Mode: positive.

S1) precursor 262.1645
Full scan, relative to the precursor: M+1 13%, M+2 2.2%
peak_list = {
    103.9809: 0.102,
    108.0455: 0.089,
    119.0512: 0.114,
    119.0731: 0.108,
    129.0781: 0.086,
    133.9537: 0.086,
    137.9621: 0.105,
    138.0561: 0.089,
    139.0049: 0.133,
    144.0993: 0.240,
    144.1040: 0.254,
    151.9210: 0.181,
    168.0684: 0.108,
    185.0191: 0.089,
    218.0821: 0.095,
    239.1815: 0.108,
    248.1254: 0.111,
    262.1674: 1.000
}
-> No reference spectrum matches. No formula scored well. Observed at 1.7 min. CE 15.

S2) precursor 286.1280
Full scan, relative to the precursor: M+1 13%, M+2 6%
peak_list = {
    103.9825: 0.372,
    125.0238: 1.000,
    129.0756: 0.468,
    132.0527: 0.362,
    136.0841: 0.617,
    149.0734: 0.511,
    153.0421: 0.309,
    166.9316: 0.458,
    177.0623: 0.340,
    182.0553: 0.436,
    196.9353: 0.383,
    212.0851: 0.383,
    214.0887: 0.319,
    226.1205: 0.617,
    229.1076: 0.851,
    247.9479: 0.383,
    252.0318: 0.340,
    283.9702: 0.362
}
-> Best ion formula, uncertain: C13H20NO6+. A better scan would help confirm this. Much of the strong signal is not assigned to this ion. Observed at 1.7 min. CE 15.

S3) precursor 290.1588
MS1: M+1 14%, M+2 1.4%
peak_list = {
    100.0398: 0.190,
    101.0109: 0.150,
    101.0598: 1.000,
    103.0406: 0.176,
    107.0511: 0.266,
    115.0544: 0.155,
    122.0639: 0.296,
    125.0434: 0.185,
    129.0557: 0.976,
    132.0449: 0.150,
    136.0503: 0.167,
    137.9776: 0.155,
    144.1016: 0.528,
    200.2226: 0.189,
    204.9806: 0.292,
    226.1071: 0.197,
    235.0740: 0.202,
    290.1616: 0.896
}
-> Best ion formula, uncertain: C13H24NO6+. A better scan would help confirm this. Observed at 1.8 min. CE 15.
Annotated peaks: m/z 100.0398 C4H6NO2+; m/z 101.0598 C5H9O2+; m/z 115.0544 C9H7+; m/z 125.0434 C3H9O5+; m/z 129.0557 C6H9O3+; m/z 132.0449 C8H6NO+; m/z 144.1016 C7H14NO2+; m/z 226.1071 C11H16NO4+; m/z 290.1616 C13H24NO6+ (precursor)

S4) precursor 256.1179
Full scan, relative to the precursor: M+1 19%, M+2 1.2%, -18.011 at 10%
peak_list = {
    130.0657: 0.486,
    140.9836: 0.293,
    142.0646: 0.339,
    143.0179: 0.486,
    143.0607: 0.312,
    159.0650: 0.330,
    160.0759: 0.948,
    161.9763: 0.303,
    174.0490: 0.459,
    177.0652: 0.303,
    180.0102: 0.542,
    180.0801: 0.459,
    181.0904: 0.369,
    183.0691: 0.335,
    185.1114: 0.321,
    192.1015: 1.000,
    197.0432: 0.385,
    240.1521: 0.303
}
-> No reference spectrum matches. No formula scored well. Losses from the precursor: C3H9N to 197.0432, CH2O2 + H2O to 192.1015. Small ions: 130.0657 C9H8N+. Possible markers: 130.0657 (indole methylene). Observed at 1.8 min. CE 15.

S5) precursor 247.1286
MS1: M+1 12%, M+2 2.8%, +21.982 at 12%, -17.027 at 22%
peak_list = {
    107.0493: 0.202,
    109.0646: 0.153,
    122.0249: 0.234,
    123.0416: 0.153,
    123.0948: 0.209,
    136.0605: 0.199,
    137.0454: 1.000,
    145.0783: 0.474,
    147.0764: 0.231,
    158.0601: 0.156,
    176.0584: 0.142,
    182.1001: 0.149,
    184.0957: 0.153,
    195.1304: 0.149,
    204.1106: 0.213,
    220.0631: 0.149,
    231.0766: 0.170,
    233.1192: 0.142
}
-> Best ion formula, uncertain: C10H19N2O5+. A better scan would help confirm this. Observed at 1.9 min. CE 15.
Annotated peaks: m/z 107.0493 C7H7O+; m/z 109.0646 C7H9O+; m/z 122.0249 C6H4NO2+; m/z 123.0416 C2H7N2O4+; m/z 136.0605 C4H10NO4+; m/z 137.0454 C4H9O5+; m/z 147.0764 C5H11N2O3+; m/z 158.0601 C10H8NO+; m/z 184.0957 C9H14NO3+

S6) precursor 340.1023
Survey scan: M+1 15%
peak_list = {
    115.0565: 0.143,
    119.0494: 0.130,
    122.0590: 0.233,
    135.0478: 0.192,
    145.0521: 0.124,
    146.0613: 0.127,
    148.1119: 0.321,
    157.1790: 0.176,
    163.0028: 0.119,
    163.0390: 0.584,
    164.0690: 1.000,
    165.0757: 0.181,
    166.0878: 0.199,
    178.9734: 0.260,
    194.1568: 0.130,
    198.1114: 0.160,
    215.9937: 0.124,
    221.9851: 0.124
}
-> Best ion formula, uncertain: C15H18NO8+. Observed at 1.9 min. CE 15.
Annotated peaks: m/z 119.0494 C8H7O+; m/z 122.0590 C7H8NO+; m/z 146.0613 C9H8NO+; m/z 148.1119 C10H14N+; m/z 163.0390 C9H7O3+; m/z 165.0757 C6H13O5+; m/z 166.0878 C9H12NO2+

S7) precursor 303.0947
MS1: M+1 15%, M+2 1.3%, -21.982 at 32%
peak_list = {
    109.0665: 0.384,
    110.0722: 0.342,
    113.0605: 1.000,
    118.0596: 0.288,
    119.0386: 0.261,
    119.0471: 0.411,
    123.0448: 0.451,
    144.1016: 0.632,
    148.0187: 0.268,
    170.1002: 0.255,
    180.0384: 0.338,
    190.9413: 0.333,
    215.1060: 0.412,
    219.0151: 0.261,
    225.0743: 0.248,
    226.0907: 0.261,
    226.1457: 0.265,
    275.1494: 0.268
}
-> Best ion formula, uncertain: C13H16N2NaO5+. This ion alone may not settle the call. Observed at 1.9 min. CE 15.
Annotated peaks: m/z 113.0605 C6H9O2+; m/z 119.0471 C6H8NaO+; m/z 123.0448 C7H7O2+; m/z 144.1016 C7H14NO2+; m/z 215.1060 C12H16NaO2+

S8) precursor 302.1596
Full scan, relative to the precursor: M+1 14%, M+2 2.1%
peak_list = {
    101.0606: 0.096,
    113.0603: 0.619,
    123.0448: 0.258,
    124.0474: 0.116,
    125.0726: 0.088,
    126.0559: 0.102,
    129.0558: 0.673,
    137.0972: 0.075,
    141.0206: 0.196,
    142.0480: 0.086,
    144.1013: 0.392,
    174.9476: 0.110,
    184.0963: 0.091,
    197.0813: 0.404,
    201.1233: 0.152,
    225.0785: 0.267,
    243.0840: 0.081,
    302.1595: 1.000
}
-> Best ion formula, uncertain: C14H24NO6+. A better scan would help confirm this. Observed at 1.9 min. CE 15.
Annotated peaks: m/z 101.0606 C5H9O2+; m/z 113.0603 C6H9O2+; m/z 123.0448 C7H7O2+; m/z 126.0559 C6H8NO2+; m/z 129.0558 C6H9O3+; m/z 137.0972 C9H13O+; m/z 144.1013 C7H14NO2+; m/z 184.0963 C9H14NO3+; m/z 197.0813 C10H13O4+; m/z 302.1595 C14H24NO6+ (precursor)

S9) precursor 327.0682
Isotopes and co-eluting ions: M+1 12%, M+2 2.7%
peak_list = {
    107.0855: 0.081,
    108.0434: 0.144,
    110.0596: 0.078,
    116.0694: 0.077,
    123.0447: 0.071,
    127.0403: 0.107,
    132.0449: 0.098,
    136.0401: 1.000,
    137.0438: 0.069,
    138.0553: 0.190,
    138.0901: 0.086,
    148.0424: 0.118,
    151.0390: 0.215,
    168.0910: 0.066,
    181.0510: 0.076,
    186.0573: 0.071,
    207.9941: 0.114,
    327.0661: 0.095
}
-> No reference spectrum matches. No formula scored well. Small ions: 116.0694 C5H10NO2+, 107.0855 C8H11+. Observed at 1.9 min. CE 15.

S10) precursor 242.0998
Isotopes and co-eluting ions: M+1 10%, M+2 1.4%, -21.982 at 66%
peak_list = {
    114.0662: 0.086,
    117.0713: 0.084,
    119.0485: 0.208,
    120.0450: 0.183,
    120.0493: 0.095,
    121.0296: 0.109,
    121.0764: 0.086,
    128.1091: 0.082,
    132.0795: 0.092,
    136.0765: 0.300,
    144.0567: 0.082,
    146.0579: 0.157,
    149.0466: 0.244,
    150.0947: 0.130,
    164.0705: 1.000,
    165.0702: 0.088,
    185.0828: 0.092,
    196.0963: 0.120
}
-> Likely pantothenic acid, CC(C)(CO)C(O)C(=O)NCCC(=O)O (C9H17NO5, [M+Na]+). This ion alone may not settle the call. Observed at 1.9 min. CE 15.
Annotated peaks: m/z 117.0713 C9H9+; m/z 119.0485 C8H7O+; m/z 120.0450 C7H6NO+; m/z 121.0296 C7H5O2+; m/z 132.0795 C7H11NNa+; m/z 136.0765 C8H10NO+; m/z 164.0705 C9H10NO2+; m/z 196.0963 C8H15NNaO3+

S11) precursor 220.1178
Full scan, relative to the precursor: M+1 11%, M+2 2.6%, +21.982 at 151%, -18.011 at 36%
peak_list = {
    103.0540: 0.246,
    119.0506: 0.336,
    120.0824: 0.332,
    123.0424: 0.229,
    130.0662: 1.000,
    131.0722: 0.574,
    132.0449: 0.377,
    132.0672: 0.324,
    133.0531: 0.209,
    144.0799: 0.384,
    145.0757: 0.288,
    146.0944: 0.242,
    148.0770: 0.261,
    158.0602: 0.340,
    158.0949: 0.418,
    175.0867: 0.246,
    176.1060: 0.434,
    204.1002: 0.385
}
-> Likely pantothenic acid, CC(C)(CO)C(O)C(=O)NCCC(=O)O (C9H17NO5, [M+H]+). A better scan would help confirm this. Observed at 2.0 min. CE 15.
Annotated peaks: m/z 103.0540 C8H7+; m/z 119.0506 C8H7O+; m/z 130.0662 C9H8N+; m/z 132.0449 C8H6NO+; m/z 148.0770 C9H10NO+
Chance of each structure for C9H17NO5 [M+H]+: pantothenic acid, CC(C)(CO)C(O)C(=O)NCCC(=O)O (75%); 3-[(2,4-dihydroxy-4-methylpentanoyl)amino]propanoic acid, CC(C)(O)CC(O)C(=O)NCCC(=O)O (3%); not listed (22%)

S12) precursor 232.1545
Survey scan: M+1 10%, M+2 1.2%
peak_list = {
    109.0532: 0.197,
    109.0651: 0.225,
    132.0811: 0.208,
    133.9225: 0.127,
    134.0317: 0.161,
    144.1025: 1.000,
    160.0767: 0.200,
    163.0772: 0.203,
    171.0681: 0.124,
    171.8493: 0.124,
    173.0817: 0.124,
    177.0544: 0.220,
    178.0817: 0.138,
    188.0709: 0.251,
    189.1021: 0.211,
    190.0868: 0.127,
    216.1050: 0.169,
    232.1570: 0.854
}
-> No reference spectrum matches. Ranked ion formulas (unconfirmed): C11H22NO4+ (35% of fragment height). Losses from the precursor: C3H9N to 173.0817. Observed at 2.0 min. CE 15.

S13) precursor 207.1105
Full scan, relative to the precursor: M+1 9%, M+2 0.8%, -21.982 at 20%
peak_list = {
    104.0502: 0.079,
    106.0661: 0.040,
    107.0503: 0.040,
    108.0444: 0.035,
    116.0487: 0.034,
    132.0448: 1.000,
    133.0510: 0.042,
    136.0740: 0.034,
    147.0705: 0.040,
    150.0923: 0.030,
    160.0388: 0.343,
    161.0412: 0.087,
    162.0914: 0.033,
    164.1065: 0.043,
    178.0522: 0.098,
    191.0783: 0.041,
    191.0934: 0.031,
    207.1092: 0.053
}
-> Ion formula C9H16N2NaO2+; adduct and structure open. This ion alone may not settle the call. Much of the strong signal is not assigned to this ion. Observed at 2.0 min. CE 15.

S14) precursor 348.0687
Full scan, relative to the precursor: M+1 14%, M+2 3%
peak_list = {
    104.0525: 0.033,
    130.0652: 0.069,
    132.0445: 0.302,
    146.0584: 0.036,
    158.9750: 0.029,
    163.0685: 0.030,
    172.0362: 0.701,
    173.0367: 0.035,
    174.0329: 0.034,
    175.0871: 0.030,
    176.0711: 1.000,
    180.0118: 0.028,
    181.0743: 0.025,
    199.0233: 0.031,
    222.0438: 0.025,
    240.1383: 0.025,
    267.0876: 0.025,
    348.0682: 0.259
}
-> Likely formula C14H15NO8 ([M+Na]+, ion C14H15NNaO8+). A better scan would help confirm this. Observed at 2.0 min. CE 15.
Annotated peaks: m/z 130.0652 C9H8N+; m/z 132.0445 C8H6NO+; m/z 172.0362 C8H7NNaO2+; m/z 176.0711 C10H10NO2+; m/z 348.0682 C14H15NNaO8+ (precursor)

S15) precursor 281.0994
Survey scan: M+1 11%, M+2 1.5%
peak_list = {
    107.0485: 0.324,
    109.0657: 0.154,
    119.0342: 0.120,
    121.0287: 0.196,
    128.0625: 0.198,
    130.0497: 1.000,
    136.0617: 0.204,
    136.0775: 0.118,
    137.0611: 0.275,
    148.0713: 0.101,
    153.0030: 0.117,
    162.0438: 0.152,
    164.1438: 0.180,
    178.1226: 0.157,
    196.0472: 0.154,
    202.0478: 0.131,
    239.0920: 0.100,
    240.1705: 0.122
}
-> Likely formula C10H12N6O4 ([M+H]+, ion C10H13N6O4+). A better scan would help confirm this. Observed at 2.0 min. CE 15.
Annotated peaks: m/z 130.0497 C5H8NO3+; m/z 148.0713 C4H10N3O3+; m/z 196.0472 C6H6N5O3+
Chance of each structure for C10H12N6O4 [M+H]+: 3-hydroxy-2-(7H-purin-6-ylcarbamoylamino)butanoic acid, CC(O)C(NC(=O)Nc1ncnc2nc[nH]c12)C(=O)O (15%); not listed (85%)

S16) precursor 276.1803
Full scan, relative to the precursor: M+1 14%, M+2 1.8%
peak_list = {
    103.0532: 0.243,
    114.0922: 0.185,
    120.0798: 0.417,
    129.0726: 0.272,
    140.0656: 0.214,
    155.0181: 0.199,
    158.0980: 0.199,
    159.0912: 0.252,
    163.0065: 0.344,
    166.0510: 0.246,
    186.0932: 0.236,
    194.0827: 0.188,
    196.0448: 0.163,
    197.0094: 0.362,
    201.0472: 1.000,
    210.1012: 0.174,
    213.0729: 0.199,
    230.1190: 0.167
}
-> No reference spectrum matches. No formula scored well. Observed at 2.1 min. CE 15.

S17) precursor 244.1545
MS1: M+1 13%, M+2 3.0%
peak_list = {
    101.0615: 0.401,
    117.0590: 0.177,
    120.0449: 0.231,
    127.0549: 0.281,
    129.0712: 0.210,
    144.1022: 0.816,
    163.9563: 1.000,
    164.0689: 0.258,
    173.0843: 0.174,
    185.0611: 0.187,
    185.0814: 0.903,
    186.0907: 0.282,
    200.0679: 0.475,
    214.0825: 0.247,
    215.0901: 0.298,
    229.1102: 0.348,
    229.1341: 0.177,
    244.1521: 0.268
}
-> Best ion formula, uncertain: C12H22NO4+. A better scan would help confirm this. Much of the strong signal is not assigned to this ion. Observed at 2.1 min. CE 15.

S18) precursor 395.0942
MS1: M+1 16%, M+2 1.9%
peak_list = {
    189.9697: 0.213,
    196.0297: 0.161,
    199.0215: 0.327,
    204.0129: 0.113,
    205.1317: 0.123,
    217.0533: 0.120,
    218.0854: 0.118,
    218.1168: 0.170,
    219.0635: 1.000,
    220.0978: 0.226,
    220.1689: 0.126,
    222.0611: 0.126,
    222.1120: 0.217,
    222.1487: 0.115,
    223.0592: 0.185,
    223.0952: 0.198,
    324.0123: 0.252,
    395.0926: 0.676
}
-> Best ion formula, uncertain: C16H20NaO10+. A better scan would help confirm this. Observed at 2.1 min. CE 15.
Annotated peaks: m/z 199.0215 C6H8NaO6+; m/z 219.0635 C10H12NaO4+; m/z 395.0926 C16H20NaO10+ (precursor)

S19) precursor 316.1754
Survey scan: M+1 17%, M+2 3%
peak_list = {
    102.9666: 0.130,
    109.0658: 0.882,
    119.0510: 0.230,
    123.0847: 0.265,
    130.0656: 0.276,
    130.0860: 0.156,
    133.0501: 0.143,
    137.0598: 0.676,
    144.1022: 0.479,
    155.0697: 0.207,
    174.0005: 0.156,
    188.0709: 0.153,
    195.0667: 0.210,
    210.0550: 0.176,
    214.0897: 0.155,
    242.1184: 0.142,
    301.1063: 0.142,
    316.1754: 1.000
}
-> Best ion formula, uncertain: C15H26NO6+. A better scan would help confirm this. Observed at 2.1 min. CE 15.

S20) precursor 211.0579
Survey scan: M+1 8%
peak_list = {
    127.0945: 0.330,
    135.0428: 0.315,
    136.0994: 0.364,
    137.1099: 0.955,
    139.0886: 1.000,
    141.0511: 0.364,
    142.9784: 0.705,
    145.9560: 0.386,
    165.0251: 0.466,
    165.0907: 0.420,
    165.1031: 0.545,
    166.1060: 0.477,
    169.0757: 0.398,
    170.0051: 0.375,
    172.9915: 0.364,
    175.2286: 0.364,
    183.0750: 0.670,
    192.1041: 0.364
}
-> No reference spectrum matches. No formula scored well. Observed at 2.2 min. CE 15.

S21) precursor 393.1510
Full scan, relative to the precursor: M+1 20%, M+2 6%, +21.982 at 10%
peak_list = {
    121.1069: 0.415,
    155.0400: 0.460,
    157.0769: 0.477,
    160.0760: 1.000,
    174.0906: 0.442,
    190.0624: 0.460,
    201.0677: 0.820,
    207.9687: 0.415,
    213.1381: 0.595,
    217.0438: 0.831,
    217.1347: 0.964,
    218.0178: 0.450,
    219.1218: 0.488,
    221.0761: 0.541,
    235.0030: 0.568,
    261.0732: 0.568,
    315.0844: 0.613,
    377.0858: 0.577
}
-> [M+H]+ of C16H20N6O6; best candidate, uncertain: COC(=O)NC(C(=O)OC)C(O)Cc1c(C)nc2n(C)c3nc[nH]c3c(=O)n12. A better scan would help confirm this. Observed at 2.2 min. CE 15.
Annotated peaks: m/z 157.0769 C10H9N2+; m/z 160.0760 C10H10NO+; m/z 174.0906 C11H12NO+; m/z 190.0624 C9H8N3O2+; m/z 201.0677 C11H9N2O2+; m/z 213.1381 C14H17N2+; m/z 217.1347 C13H17N2O+; m/z 221.0761 C7H13N2O6+; m/z 261.0732 C10H9N6O3+; m/z 315.0844 C13H11N6O4+
Chance of each structure for C16H20N6O6 [M+H]+: COC(=O)NC(C(=O)OC)C(O)Cc1c(C)nc2n(C)c3nc[nH]c3c(=O)n12 (61%); not listed (39%)

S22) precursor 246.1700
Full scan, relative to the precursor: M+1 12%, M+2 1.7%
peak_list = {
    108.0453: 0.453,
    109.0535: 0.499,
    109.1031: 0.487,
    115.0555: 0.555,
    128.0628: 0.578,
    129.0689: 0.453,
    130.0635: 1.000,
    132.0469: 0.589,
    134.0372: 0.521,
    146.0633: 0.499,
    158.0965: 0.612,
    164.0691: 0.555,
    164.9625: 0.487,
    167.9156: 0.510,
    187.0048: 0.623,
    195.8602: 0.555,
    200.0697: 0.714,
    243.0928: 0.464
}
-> Best ion formula, uncertain: C12H24NO4+. A better scan would help confirm this. Much of the strong signal is not assigned to this ion. Observed at 2.3 min. CE 15.

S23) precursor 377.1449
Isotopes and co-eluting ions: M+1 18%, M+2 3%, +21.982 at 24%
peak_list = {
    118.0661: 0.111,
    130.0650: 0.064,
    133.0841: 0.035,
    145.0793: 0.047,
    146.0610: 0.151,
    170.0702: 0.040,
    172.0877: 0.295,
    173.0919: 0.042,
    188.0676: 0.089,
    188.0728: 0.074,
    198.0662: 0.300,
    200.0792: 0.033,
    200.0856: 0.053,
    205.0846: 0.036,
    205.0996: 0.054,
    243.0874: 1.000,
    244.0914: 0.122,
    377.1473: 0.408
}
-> Likely Riboflavin, Cc1cc2nc3c(=O)[nH]c(=O)nc-3n(CC(O)C(O)C(O)CO)c2cc1C (C17H20N4O6, [M+H]+). Likely class: Pteridines and derivatives. Observed at 2.3 min. CE 15.
Annotated peaks: m/z 118.0661 C8H8N+; m/z 130.0650 C9H8N+; m/z 146.0610 C9H8NO+; m/z 172.0877 C10H10N3+; m/z 188.0676 C6H10N3O4+; m/z 198.0662 C11H8N3O+; m/z 377.1473 C17H21N4O6+ (precursor)
Chance of each structure for C17H20N4O6 [M+H]+: Riboflavin, Cc1cc2nc3c(=O)[nH]c(=O)nc-3n(CC(O)C(O)C(O)CO)c2cc1C (85%); not listed (15%)

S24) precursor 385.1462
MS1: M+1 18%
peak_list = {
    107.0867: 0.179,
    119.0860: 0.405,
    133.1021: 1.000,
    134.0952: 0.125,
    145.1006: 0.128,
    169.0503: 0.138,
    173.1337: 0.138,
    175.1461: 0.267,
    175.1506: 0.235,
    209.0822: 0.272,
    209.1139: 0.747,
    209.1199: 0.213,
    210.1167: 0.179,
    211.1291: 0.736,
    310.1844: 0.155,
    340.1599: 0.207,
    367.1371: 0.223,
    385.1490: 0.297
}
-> Best ion formula, uncertain: C16H26NaO9+. A better scan would help confirm this. Observed at 2.3 min. CE 15.
Annotated peaks: m/z 107.0867 C8H11+; m/z 119.0860 C9H11+; m/z 133.1021 C10H13+; m/z 145.1006 C11H13+; m/z 169.0503 C8H9O4+; m/z 173.1337 C13H17+; m/z 209.0822 C11H13O4+; m/z 209.1139 C10H18NaO3+; m/z 211.1291 C10H20NaO3+; m/z 367.1371 C16H24NaO8+; m/z 385.1490 C16H26NaO9+ (precursor)

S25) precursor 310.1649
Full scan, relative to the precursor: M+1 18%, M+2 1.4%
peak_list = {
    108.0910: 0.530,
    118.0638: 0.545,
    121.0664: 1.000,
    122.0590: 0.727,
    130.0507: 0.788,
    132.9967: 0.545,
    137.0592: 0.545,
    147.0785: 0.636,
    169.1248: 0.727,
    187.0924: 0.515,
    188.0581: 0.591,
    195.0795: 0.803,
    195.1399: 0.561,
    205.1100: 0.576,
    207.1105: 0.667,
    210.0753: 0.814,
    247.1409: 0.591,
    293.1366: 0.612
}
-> Ion formula C16H24NO5+; adduct and structure open. A better scan would help confirm this. Much of the strong signal is not assigned to this ion. Observed at 2.3 min. CE 15.

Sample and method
Mass spectrometer: Waters SYNAPT G2-S
